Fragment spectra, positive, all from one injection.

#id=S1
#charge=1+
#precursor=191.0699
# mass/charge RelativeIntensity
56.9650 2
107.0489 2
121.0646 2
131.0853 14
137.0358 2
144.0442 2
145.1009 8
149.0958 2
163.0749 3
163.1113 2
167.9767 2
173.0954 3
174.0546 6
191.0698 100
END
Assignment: Neutral losses: CO to 163.0749. Fragments with one fitting formula: 131.0853 C10H11+, 121.0646 C8H9O+, 107.0489 C7H7O+. Retention time: 164 s.

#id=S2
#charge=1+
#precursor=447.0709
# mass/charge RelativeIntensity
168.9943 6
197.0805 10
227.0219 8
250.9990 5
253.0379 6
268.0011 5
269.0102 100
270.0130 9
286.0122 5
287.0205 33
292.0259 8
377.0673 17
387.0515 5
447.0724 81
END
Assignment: Ranked ion formulas (unconfirmed): C19H20NaO9S+ 0.36. Retention time: 161 s.

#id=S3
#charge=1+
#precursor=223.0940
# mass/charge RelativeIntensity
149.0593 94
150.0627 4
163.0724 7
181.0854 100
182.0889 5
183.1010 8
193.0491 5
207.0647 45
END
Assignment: Best ion formula, uncertain: C10H16NaO4+. A better scan would help confirm this. Retention time: 156 s.
Annotated peaks: 183.1010 C10H15O3+ (HNaO lost); 181.0854 C10H13O3+ (H3NaO lost); 163.0724 C8H12NaO2+ (C2H4O2 lost); 149.0593 C9H9O2+ (CH7NaO2 lost)

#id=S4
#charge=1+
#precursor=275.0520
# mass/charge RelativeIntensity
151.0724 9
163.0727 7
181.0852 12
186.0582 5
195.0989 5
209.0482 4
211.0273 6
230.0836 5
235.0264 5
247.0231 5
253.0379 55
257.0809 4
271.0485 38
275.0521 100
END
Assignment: Composition C12H12NaO6+; not identified further. A better scan would help confirm this. Some main peaks are unassigned, so the spectrum may be mixed. Retention time: 159 s.

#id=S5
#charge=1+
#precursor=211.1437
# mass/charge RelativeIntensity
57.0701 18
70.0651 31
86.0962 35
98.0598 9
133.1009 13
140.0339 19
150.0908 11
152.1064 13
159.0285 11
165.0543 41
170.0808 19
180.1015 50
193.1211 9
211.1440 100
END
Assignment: Likely formula C11H18N2O2 ([M+H]+, ion C11H19N2O2+). Retention time: 171 s.
Chance of each structure for C11H18N2O2 [M+H]+: Cyclo(proline-leucine), CC(C)CC1NC(=O)C2CCCN2C1=O: 27%; CC(C)CC1C(=O)NC2CCCN2C1=O: 4%; something else: 69%
Annotated peaks: 211.1440 C11H19N2O2+ (precursor); 180.1015 C10H14NO2+ (CH5N lost); 152.1064 C9H14NO+ (C2H5NO lost); 150.0908 C9H12NO+ (C2H7NO lost); 133.1009 C10H13+ (CH6N2O2 lost); 98.0598 C5H8NO+; 86.0962 C5H12N+; 70.0651 C4H8N+; 57.0701 C4H9+

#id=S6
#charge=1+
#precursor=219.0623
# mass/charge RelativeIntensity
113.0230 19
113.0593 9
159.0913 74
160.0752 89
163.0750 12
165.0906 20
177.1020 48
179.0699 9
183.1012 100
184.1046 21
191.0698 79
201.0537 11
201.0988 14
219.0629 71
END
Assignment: Best ion formula, uncertain: C10H12NaO4+. Some main peaks are unassigned, so the spectrum may be mixed. Retention time: 157 s.

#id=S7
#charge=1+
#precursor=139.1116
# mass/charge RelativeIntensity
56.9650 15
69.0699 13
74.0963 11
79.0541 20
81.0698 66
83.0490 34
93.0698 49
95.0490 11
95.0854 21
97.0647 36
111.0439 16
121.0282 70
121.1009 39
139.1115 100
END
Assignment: Likely formula C9H14O ([M+H]+, ion C9H15O+). Retention time: 166 s.
Annotated peaks: 139.1115 C9H15O+ (precursor); 121.1009 C9H13+ (H2O lost); 97.0647 C6H9O+ (C3H6 lost); 95.0854 C7H11+ (C2H4O lost); 95.0490 C6H7O+ (C3H8 lost); 93.0698 C7H9+ (C2H6O lost); 83.0490 C5H7O+ (C4H8 lost); 81.0698 C6H9+ (C3H6O lost); 79.0541 C6H7+ (C3H8O lost); 69.0699 C5H9+ (C4H6O lost)

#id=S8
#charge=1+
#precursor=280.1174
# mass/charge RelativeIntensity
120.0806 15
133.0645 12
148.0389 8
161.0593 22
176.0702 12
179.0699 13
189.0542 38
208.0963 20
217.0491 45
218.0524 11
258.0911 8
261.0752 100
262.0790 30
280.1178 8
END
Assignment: Likely formula C14H14O5 ([M+NH4]+, ion C14H18NO5+). Retention time: 156 s.
Annotated peaks: 280.1178 C14H18NO5+ (precursor); 217.0491 C12H9O4+ (C2H9NO lost); 208.0963 C11H14NO3+ (C3H4O2 lost); 189.0542 C11H9O3+ (C3H9NO2 lost); 179.0699 C10H11O3+; 176.0702 C10H10NO2+; 161.0593 C10H9O2+; 133.0645 C9H9O+

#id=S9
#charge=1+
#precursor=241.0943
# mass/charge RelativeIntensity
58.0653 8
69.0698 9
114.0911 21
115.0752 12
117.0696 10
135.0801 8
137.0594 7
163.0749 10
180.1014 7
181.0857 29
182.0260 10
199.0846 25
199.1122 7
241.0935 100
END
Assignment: Likely formula C12H14N2O2 ([M+Na]+, ion C12H14N2NaO2+). This ion alone may not settle the call. Retention time: 158 s.
Annotated peaks: 241.0935 C12H14N2NaO2+ (precursor); 199.0846 C10H12N2NaO+ (C2H2O lost); 181.0857 C11H12NNa+•; 163.0749 C10H11O2+ (C2H3N2Na lost); 137.0594 C8H9O2+; 135.0801 C9H11O+; 117.0696 C9H9+; 115.0752 C6H11O2+; 114.0911 C6H12NO+; 69.0698 C5H9+; 58.0653 C3H8N+

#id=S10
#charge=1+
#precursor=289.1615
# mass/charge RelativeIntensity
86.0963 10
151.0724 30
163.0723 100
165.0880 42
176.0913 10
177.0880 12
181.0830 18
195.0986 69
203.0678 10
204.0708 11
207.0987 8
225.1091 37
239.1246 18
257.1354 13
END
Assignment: Likely formula C10H20N6O4 ([M+H]+, ion C10H21N6O4+). Retention time: 155 s.

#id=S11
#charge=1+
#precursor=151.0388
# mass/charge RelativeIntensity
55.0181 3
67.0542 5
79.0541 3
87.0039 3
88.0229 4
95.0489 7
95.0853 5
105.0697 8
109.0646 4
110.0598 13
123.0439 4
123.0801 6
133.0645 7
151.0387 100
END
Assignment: Composition C8H7O3+; not identified further. This ion alone may not settle the call. Retention time: 170 s.

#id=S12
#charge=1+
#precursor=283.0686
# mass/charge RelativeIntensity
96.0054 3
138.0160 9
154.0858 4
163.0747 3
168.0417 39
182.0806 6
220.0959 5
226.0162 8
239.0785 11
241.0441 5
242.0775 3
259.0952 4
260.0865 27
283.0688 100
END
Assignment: Likely formula C13H12N2O4 ([M+Na]+, ion C13H12N2NaO4+). A better scan would help confirm this. Retention time: 163 s.
Annotated peaks: 283.0688 C13H12N2NaO4+ (precursor); 239.0785 C12H12N2NaO2+ (CO2 lost); 168.0417 C9H7NNaO+; 163.0747 C10H11O2+; 138.0160 C4H5NNaO3+; 96.0054 C2H3NNaO2+

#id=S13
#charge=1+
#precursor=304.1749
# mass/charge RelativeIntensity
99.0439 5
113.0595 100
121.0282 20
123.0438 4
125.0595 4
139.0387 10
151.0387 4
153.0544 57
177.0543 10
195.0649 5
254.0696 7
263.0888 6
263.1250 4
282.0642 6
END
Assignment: Tentatively C=C(C)C(=O)OCCOCCOCCOC(=O)C(=C)C (C14H22O6, [M+NH4]+). Retention time: 163 s.
Chance of each structure for C14H22O6 [M+NH4]+: C=C(C)C(=O)OCCOCCOCCOC(=O)C(=C)C: 52%; 8-[2-(2-methylprop-2-enoyloxy)ethoxy]-8-oxooctanoic acid, C=C(C)C(=O)OCCOC(=O)CCCCCCC(=O)O: 3%; C=C(C)C(=O)OC(C)OCCOC(C)OC(=O)C(=C)C: 3%; something else: 42%
Annotated peaks: 153.0544 C8H9O3+; 151.0387 C8H7O3+; 139.0387 C7H7O3+; 125.0595 C7H9O2+; 123.0438 C7H7O2+; 121.0282 C7H5O2+; 113.0595 C6H9O2+; 99.0439 C5H7O2+

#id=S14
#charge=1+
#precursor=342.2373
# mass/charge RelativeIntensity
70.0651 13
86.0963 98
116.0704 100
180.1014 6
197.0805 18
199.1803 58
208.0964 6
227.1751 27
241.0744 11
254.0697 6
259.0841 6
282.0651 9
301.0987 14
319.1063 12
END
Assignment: Tentatively Ile-Ile-Pro, CCC(C)C(N)C(=O)NC(C(=O)N1CCCC1C(=O)O)C(C)CC or a related isomer (C17H31N3O4, [M+H]+). Retention time: 165 s.
Chance of each structure for C17H31N3O4 [M+H]+: Ile-Ile-Pro, CCC(C)C(N)C(=O)NC(C(=O)N1CCCC1C(=O)O)C(C)CC: 6%; Ile-Leu-Pro, CCC(C)C(N)C(=O)NC(CC(C)C)C(=O)N1CCCC1C(=O)O: 4%; something else: 90%
Annotated peaks: 227.1751 C12H23N2O2+; 199.1803 C11H23N2O+; 197.0805 C10H13O4+; 180.1014 C10H14NO2+; 116.0704 C5H10NO2+; 86.0963 C5H12N+; 70.0651 C4H8N+

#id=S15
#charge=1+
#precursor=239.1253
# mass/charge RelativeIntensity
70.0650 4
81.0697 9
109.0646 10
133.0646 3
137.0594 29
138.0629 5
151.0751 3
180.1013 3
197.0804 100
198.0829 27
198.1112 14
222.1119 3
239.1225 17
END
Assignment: Composition C11H20NaO4+; not identified further. This ion alone may not settle the call. Retention time: 162 s.

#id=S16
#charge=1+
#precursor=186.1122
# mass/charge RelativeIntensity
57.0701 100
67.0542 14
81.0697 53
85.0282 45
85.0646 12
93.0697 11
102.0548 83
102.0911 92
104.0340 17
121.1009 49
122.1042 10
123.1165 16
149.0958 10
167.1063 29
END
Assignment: Likely formula C9H15NO3 ([M+H]+, ion C9H16NO3+). Retention time: 170 s.
Chance of each structure for C9H15NO3 [M+H]+: CC(=O)CC(=O)NC(=O)CC(C)C (in silico): 7%; 2-methyl-N-(3-oxobutanoyl)butanamide, CCC(C)C(=O)NC(=O)CC(C)=O: 6%; N-(3-oxobutanoyl)pentanamide, CCCCC(=O)NC(=O)CC(C)=O: 4%; something else: 83%
Annotated peaks: 104.0340 C3H6NO3+ (C6H10 lost); 102.0911 C5H12NO+ (C4H4O2 lost); 102.0548 C4H8NO2+ (C5H8O lost); 93.0697 C7H9+ (C2H7NO3 lost); 85.0646 C5H9O+; 85.0282 C4H5O2+; 81.0697 C6H9+; 67.0542 C5H7+; 57.0701 C4H9+

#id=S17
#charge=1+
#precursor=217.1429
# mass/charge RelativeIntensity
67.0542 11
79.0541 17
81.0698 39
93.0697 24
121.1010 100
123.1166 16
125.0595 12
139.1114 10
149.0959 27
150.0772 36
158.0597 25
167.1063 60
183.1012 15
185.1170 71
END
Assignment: Neutral losses: CH4O to 185.1170. Fragments with one fitting formula: 139.1114 C9H15O+, 123.1166 C9H15+, 81.0698 C6H9+, 67.0542 C5H7+. Retention time: 163 s.

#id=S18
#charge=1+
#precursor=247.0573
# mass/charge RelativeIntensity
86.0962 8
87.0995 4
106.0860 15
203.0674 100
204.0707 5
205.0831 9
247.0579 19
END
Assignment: Best ion formula, uncertain: C11H12NaO5+. Retention time: 155 s.
Annotated peaks: 247.0579 C11H12NaO5+ (precursor); 203.0674 C10H12NaO3+ (CO2 lost)

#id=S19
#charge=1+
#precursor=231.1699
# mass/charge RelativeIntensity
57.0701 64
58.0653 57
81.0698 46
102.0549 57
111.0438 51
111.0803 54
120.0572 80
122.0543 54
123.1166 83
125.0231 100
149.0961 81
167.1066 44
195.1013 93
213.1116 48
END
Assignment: Likely formula C11H19NO3 ([M+NH4]+, ion C11H23N2O3+). A better scan would help confirm this. Retention time: 170 s.
Annotated peaks: 167.1066 C10H15O2+ (CH8N2O lost); 149.0961 C10H13O+ (CH10N2O2 lost); 125.0231 C6H5O3+; 123.1166 C9H15+; 120.0572 C8H8O+•; 111.0803 C7H11O+; 111.0438 C6H7O2+; 102.0549 C4H8NO2+; 81.0698 C6H9+; 58.0653 C3H8N+; 57.0701 C4H9+

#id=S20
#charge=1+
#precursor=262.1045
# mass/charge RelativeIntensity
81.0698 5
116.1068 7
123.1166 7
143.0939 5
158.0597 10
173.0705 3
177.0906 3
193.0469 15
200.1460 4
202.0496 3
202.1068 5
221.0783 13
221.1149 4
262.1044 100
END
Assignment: Best ion formula, uncertain: C12H17NNaO4+. This ion alone may not settle the call. Retention time: 163 s.
Annotated peaks: 262.1044 C12H17NNaO4+ (precursor); 221.0783 C10H14NaO4+ (C2H3N lost); 202.1068 C9H16NO4+ (C3HNa lost); 193.0469 C8H10NaO4+ (C4H7N lost); 177.0906 C11H13O2+ (CH4NNaO2 lost); 158.0597 C10H8NO+; 123.1166 C9H15+; 116.1068 C6H14NO+; 81.0698 C6H9+

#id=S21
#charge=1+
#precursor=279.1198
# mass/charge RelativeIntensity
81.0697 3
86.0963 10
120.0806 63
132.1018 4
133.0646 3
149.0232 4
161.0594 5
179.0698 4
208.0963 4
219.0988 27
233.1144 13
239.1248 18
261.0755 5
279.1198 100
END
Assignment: Neutral losses: CH2O2 to 233.1144, C2H4O2 to 219.0988. Fragments with one fitting formula: 132.1018 C6H14NO2+, 120.0806 C8H10N+, 86.0963 C5H12N+. Retention time: 163 s.

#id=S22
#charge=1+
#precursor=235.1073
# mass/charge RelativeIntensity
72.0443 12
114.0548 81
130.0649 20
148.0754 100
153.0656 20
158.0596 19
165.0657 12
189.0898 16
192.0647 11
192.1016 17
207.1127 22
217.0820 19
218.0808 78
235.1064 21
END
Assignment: Tentatively N-[3-(2-formamidophenyl)-3-oxopropyl]acetamide, CC(=O)NCCC(=O)c1ccccc1NC=O or a related isomer (C12H14N2O3, [M+H]+). Retention time: 165 s.
Chance of each structure for C12H14N2O3 [M+H]+: N-[3-(2-formamidophenyl)-3-oxopropyl]acetamide, CC(=O)NCCC(=O)c1ccccc1NC=O: 38%; something else: 62%
Annotated peaks: 235.1064 C12H15N2O3+ (precursor); 218.0808 C12H12NO3+ (NH3 lost); 207.1127 C11H15N2O2+ (CO lost); 192.1016 C11H14NO2+ (HNCO lost); 192.0647 C10H10NO3+ (C2H5N lost); 165.0657 C8H9N2O2+ (C4H6O lost); 158.0596 C10H8NO+ (C2H7NO2 lost); 153.0656 C7H9N2O2+ (C5H6O lost); 148.0754 C9H10NO+ (C3H5NO2 lost); 130.0649 C9H8N+; 114.0548 C5H8NO2+; 72.0443 C3H6NO+

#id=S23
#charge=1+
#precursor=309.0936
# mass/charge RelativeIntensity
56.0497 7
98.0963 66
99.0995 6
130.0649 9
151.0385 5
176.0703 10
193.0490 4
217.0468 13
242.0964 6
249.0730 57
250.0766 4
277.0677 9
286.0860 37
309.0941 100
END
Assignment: Likely formula C13H18O7 ([M+Na]+, ion C13H18NaO7+). Retention time: 166 s.

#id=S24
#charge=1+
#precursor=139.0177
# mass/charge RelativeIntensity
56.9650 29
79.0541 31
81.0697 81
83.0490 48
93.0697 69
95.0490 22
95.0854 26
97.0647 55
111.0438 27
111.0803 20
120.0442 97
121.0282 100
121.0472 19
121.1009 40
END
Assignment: No confident match or formula. Retention time: 170 s.

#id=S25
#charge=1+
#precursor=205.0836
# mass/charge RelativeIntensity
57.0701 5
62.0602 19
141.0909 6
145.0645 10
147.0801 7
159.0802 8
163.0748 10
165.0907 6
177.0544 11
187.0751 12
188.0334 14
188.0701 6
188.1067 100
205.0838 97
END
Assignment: Best ion formula, uncertain: C10H14NaO3+. A better scan would help confirm this. Retention time: 154 s.

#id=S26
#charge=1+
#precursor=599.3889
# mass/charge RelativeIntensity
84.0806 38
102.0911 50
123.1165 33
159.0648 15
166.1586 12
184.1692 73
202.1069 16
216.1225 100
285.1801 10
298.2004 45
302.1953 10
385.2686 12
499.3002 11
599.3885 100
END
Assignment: Best ion formula, uncertain: C31H55N2O9+. Retention time: 171 s.
Annotated peaks: 599.3885 C31H55N2O9+ (precursor); 499.3002 C25H43N2O8+; 385.2686 C20H37N2O5+; 302.1953 C15H28NO5+; 298.2004 C16H28NO4+; 285.1801 C14H25N2O4+; 216.1225 C10H18NO4+; 202.1069 C9H16NO4+; 184.1692 C11H22NO+; 166.1586 C11H20N+; 159.0648 C7H11O4+; 123.1165 C9H15+; 102.0911 C5H12NO+; 84.0806 C5H10N+

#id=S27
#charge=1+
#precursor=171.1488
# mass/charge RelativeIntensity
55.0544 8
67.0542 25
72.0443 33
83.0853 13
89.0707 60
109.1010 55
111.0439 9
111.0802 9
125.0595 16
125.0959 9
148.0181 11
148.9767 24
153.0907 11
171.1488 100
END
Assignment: Likely formula C9H18N2O ([M+H]+, ion C9H19N2O+). Retention time: 171 s.
Annotated peaks: 171.1488 C9H19N2O+ (precursor); 125.0959 C8H13O+ (CH6N2 lost); 111.0802 C7H11O+ (C2H8N2 lost); 109.1010 C8H13+ (CH6N2O lost); 89.0707 C3H9N2O+ (C6H10 lost); 83.0853 C6H11+ (C3H8N2O lost); 72.0443 C3H6NO+ (C6H13N lost); 67.0542 C5H7+; 55.0544 C4H7+

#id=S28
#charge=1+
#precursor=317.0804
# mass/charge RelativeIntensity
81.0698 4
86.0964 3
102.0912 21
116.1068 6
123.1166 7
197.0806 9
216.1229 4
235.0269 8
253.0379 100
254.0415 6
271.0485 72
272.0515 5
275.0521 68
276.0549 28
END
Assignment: Fragments with one fitting formula: 123.1166 C9H15+, 116.1068 C6H14NO+, 102.0912 C5H12NO+. Retention time: 161 s.

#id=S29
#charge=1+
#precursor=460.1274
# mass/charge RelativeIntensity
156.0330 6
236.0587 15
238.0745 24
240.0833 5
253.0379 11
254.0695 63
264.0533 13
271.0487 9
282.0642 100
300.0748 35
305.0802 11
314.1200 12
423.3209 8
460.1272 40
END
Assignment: Not annotated. Retention time: 164 s.

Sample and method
MS platform: Q Exactive
Run type: pooled QC
Method: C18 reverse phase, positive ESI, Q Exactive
Title: Chemical and Genetic Fungal Diversity
